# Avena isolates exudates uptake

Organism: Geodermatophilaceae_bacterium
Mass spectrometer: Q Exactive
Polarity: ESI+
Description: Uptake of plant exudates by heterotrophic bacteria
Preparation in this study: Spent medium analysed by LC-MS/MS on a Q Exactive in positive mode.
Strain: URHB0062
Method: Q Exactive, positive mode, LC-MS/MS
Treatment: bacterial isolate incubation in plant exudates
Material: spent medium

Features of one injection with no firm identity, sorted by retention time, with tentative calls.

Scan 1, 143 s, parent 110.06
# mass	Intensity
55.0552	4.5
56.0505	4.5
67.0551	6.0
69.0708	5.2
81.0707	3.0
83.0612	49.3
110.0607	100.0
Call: Fragments with one fitting formula: 67.0551 C5H7+, 56.0505 C3H6N+, 55.0552 C4H7+. No formula scored well. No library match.

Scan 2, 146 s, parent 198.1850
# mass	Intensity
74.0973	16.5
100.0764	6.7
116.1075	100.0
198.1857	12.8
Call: Fragments with one fitting formula: 74.0973 C4H12N+. No formula scored well. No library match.

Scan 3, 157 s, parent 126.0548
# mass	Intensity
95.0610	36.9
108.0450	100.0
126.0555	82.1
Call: No formula scored well. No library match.

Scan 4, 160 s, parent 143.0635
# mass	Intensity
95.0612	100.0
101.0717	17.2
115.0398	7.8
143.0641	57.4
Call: Fragments with one fitting formula: 95.0612 C5H7N2+. No formula scored well. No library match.

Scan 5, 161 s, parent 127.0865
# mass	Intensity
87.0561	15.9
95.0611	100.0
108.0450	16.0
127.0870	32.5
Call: Fragments with one fitting formula: 95.0611 C5H7N2+, 87.0561 C3H7N2O+. No formula scored well. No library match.

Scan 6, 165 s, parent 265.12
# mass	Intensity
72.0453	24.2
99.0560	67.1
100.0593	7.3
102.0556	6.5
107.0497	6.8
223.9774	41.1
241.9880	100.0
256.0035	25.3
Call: Fragments with one fitting formula: 102.0556 C4H8NO2+, 99.0560 C4H7N2O+, 72.0453 C3H6NO+. No formula scored well. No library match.

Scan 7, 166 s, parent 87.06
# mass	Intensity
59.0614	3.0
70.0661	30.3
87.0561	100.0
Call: No formula scored well. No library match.

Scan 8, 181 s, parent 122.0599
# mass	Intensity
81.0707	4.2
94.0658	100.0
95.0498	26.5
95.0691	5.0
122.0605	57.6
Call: Fragments with one fitting formula: 94.0658 C6H8N+. No formula scored well. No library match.

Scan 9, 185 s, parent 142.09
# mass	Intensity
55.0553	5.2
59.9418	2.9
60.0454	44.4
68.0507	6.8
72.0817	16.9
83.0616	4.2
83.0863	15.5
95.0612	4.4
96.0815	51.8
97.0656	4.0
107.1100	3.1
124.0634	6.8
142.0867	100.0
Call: No formula scored well. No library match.

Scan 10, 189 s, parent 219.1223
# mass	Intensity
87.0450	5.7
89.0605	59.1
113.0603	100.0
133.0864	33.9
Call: Fragments with one fitting formula: 89.0605 C4H9O2+, 87.0450 C4H7O2+. Commonly read as 89.0605 (polyethylene glycol unit), though other structures fit. No formula scored well. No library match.

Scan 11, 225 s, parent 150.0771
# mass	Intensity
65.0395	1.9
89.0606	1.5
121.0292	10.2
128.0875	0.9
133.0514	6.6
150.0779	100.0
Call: Fragments with one fitting formula: 89.0606 C4H9O2+. No formula scored well. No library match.

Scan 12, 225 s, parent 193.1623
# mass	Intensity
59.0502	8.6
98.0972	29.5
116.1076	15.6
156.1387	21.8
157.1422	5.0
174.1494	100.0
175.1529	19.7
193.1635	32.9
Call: [M+H]+ of C9H21NO3, probably Triisopropanolamine, CC(O)CN(CC(C)O)CC(C)O. The selected precursor is its M+1 isotope peak. Confidence 0.82.

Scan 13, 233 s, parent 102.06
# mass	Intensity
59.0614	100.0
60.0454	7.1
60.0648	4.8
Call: No formula scored well. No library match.

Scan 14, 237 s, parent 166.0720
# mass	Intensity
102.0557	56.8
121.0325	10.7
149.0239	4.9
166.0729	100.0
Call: Fragments with one fitting formula: 102.0557 C4H8NO2+. No formula scored well. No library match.

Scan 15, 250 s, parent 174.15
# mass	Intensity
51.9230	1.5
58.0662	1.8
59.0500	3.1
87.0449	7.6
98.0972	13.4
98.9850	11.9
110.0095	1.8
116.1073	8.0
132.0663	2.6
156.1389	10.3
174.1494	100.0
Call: Fragments with one fitting formula: 98.0972 C6H12N+, 87.0449 C4H7O2+, 59.0500 C3H7O+, 58.0662 C3H8N+. No formula scored well. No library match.
